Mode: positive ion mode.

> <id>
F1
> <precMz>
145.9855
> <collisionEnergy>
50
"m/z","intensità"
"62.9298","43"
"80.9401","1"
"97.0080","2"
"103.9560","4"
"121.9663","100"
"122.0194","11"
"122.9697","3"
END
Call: Likely inorganic or metal-containing ion. (p = 0.80). It comes off at 4.5 min.

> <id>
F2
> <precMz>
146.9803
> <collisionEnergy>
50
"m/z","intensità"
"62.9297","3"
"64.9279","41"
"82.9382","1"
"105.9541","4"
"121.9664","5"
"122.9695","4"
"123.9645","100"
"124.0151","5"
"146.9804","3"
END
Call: Likely inorganic or metal-containing ion. (p = 0.80). It comes off at 4.5 min.

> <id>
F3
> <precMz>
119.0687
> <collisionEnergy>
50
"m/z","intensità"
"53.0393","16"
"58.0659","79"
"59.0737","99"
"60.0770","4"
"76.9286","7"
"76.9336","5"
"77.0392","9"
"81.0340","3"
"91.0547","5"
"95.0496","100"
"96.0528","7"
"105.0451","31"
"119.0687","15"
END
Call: The ion is C8H8N+. The selected precursor is its M+1 isotope peak. It comes off at 4.4 min.

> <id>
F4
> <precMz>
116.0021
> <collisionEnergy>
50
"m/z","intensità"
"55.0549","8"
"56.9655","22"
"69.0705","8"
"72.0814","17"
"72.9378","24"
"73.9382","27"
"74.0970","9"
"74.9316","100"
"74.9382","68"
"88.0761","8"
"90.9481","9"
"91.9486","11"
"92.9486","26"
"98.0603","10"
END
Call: Likely inorganic or metal-containing ion. (p = 0.80) The spectrum may be mixed. It comes off at 4.3 min.

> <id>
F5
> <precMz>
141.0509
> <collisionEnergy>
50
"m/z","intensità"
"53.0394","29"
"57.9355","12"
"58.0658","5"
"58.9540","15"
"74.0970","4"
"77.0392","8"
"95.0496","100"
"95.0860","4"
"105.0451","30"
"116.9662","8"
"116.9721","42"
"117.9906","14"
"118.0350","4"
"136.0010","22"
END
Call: No confident formula. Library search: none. The spectrum may be mixed. It comes off at 4.4 min.

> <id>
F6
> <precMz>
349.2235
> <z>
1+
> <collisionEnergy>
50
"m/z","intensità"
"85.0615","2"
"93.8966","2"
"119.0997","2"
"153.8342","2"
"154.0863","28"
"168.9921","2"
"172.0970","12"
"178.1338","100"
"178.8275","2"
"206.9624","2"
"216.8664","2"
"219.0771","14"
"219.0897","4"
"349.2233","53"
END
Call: No confident formula. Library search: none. It comes off at 4.2 min.

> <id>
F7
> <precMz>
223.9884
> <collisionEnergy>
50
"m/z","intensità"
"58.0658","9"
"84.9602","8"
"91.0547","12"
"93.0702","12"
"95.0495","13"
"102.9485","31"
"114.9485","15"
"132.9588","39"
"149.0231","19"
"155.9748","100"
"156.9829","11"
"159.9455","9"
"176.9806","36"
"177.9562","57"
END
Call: Likely inorganic or metal-containing ion. (p = 0.80). It comes off at 4.6 min.

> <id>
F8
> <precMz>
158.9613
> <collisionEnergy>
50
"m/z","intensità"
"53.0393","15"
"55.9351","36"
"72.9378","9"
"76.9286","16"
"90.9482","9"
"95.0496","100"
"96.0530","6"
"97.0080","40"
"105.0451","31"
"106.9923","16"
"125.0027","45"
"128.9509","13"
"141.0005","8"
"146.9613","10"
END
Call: Probably not a sample metabolite as such: iron adduct ion, FeC3H5NO3+. A better scan would help confirm this. (p = 0.95). It comes off at 4.3 min.

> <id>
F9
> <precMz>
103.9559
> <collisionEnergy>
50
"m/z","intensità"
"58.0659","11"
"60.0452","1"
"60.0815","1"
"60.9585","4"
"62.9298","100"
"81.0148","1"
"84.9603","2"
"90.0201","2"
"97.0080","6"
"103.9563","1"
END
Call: Likely inorganic or metal-containing ion. A better scan would help confirm this. (p = 0.78). It comes off at 4.4 min.

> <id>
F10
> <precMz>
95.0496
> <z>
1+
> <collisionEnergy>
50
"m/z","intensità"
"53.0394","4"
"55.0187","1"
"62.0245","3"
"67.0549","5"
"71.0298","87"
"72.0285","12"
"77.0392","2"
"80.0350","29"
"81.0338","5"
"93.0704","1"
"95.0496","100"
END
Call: No confident formula. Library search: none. It comes off at 4.3 min.

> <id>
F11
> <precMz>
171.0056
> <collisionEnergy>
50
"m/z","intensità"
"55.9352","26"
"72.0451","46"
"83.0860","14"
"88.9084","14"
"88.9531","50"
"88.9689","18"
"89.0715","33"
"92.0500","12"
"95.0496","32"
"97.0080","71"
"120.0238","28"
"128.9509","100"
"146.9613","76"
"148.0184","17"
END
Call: No confident formula. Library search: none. The spectrum may be mixed. It comes off at 4.4 min.

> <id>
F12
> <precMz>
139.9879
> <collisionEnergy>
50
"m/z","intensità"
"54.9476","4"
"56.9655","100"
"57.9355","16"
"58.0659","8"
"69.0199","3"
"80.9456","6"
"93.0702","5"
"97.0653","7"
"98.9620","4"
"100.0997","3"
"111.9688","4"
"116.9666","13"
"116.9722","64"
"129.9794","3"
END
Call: Likely inorganic or metal-containing ion. (p = 0.80) The spectrum may be mixed. It comes off at 4.6 min.

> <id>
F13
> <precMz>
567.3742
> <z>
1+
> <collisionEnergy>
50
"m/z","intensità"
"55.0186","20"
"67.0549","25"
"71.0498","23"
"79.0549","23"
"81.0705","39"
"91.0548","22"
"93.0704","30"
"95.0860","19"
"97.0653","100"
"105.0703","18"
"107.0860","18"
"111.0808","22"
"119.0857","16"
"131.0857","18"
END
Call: Tentative formulas, best first: C28H55O11+ (score 0.85, explains 92%). The first would be C28H54O11 as [M+H]+. Assuming C28H55O11+: peaks explained: 131.0857 C10H11+, 119.0857 C9H11+, 111.0808 C7H11O+, 107.0860 C8H11+, 105.0703 C8H9+, 97.0653 C6H9O+, 95.0860 C7H11+, 93.0704 C7H9+, 91.0548 C7H7+, 81.0705 C6H9+, 79.0549 C6H7+, 71.0498 C4H7O+, 67.0549 C5H7+, 55.0186 C3H3O+. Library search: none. It comes off at 4.4 min.

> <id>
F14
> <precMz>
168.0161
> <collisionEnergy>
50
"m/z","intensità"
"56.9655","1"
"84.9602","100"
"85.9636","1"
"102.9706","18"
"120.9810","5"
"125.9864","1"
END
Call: Likely inorganic or metal-containing ion. (p = 0.80). It comes off at 4.4 min.

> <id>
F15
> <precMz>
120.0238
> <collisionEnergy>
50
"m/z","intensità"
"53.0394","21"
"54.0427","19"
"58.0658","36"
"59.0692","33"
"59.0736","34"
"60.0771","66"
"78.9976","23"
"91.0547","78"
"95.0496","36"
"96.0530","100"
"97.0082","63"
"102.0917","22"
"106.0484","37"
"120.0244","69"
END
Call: No confident formula. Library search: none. It comes off at 4.3 min.

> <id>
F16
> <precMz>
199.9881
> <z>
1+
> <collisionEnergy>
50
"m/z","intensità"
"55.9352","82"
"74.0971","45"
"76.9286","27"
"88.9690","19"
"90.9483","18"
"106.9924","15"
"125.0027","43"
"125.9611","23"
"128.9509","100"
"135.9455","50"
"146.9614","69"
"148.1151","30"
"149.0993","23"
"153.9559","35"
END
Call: Likely inorganic or metal-containing ion. (p = 0.80). It comes off at 4.3 min.

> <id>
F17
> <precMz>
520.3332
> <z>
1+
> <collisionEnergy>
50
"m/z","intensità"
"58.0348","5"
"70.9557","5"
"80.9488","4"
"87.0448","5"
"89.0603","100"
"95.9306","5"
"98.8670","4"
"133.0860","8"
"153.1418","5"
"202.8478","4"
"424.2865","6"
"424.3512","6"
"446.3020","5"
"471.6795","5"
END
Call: [M+NH4]+ of C22H46O12, probably undecaethylene glycol, OCCOCCOCCOCCOCCOCCOCCOCCOCCOCCOCCO. Class: Organooxygen compounds. (p = 0.76). It comes off at 4.5 min.
Peaks:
- m/z 133.0860 C6H13O3+
- m/z 89.0603 C4H9O2+
- m/z 87.0448 C4H7O2+
Chance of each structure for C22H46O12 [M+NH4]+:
- 76% undecaethylene glycol, OCCOCCOCCOCCOCCOCCOCCOCCOCCOCCOCCO
- 5% CCOC(O)COCCOCCOCCOCCOCCOCCOCCOCCOCCO
- 19% something else

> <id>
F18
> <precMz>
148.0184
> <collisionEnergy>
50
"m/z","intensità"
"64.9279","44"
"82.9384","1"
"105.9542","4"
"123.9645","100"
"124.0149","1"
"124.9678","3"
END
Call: Likely inorganic or metal-containing ion. (p = 0.80) The spectrum may be mixed. It comes off at 4.3 min.

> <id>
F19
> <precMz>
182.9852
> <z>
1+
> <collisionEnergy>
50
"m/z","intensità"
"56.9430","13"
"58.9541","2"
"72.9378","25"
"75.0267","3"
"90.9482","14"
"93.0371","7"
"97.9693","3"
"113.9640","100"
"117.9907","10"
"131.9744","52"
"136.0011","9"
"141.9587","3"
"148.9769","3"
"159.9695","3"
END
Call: Likely inorganic or metal-containing ion. (p = 0.80). It comes off at 4.5 min.

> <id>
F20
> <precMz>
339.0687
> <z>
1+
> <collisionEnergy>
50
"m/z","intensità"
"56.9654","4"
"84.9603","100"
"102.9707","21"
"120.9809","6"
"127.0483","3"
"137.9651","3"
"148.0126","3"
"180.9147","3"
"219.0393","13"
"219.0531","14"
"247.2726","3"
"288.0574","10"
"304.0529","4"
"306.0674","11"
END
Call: Likely inorganic or metal-containing ion. (p = 0.80). It comes off at 4.5 min.

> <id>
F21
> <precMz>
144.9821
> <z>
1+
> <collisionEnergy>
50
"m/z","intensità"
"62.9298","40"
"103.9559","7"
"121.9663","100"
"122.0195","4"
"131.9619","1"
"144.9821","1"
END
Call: Likely inorganic or metal-containing ion. (p = 0.80). It comes off at 4.4 min.

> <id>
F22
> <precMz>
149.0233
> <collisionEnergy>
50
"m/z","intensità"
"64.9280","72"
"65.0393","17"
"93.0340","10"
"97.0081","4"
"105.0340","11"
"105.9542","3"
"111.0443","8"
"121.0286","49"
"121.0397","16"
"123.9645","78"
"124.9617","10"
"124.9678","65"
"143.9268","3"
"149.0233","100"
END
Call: Tentative composition C8H5O3+. Much of the strong signal is not assigned to this ion. It comes off at 4.3 min.

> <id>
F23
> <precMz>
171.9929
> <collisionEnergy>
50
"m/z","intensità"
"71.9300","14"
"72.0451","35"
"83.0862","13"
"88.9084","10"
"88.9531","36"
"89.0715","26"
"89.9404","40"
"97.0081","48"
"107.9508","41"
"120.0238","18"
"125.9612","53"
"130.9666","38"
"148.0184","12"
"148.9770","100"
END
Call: Likely inorganic or metal-containing ion. (p = 0.80). It comes off at 4.6 min.

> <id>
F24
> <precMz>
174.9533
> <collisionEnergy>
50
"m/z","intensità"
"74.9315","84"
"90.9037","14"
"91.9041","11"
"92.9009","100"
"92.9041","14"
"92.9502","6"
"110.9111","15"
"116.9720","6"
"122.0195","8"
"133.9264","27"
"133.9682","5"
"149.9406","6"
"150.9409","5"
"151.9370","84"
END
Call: Likely inorganic or metal-containing ion. (p = 0.80). It comes off at 4.3 min.

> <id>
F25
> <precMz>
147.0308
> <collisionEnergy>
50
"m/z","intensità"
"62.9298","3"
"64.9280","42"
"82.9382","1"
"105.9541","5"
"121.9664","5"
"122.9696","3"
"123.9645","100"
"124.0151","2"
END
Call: Likely inorganic or metal-containing ion. (p = 0.80) The spectrum may be mixed. It comes off at 4.2 min.

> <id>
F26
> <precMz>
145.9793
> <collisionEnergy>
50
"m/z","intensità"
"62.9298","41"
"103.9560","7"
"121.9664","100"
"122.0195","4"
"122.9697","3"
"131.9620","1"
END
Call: Likely inorganic or metal-containing ion. (p = 0.80) The spectrum may be mixed. It comes off at 4.2 min.

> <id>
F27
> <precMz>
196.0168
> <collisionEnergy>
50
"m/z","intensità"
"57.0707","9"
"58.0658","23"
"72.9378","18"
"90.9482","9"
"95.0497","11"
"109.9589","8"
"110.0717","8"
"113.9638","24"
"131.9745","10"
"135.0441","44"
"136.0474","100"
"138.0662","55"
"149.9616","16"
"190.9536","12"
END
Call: Likely inorganic or metal-containing ion. A better scan would help confirm this. (p = 0.78) The spectrum may be mixed. It comes off at 4.6 min.

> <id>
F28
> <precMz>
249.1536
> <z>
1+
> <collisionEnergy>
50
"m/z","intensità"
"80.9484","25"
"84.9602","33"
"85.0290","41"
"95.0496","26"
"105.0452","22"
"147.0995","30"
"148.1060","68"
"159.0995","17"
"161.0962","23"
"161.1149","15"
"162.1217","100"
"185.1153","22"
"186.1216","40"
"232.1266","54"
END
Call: Losses from the precursor: NH3 to 232.1266. No confident formula. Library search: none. It comes off at 4.6 min.

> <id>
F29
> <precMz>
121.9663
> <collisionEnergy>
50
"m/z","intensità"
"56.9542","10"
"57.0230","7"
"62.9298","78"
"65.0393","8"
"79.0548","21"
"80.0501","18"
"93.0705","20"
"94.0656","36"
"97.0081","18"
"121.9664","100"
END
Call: No confident formula. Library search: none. The spectrum may be mixed. It comes off at 4.3 min.

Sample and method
Instrument: Thermo Q Exactive HF hybrid Orbitrap
Run type: pooled QC
Sample: material: Phytoplankton
Dataset: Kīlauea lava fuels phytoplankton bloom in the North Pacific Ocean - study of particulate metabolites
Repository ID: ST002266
